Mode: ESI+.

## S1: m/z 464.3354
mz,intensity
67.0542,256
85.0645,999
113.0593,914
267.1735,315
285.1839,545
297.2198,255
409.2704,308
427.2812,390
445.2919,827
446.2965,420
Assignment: Tentative composition C27H46NO5+. tR 290 s.

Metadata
Sample origin: Alternaria
MS platform: Q Exactive
Preparation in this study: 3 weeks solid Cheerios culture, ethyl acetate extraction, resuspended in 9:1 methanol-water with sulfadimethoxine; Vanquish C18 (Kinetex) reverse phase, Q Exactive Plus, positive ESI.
Extract: ethyl acetate
Method: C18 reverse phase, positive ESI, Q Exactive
Time: 3 weeks
Material: fungal culture extract
Dataset: Chemical and Genetic Fungal Diversity
Tags: LCMS, ALTERNARIA
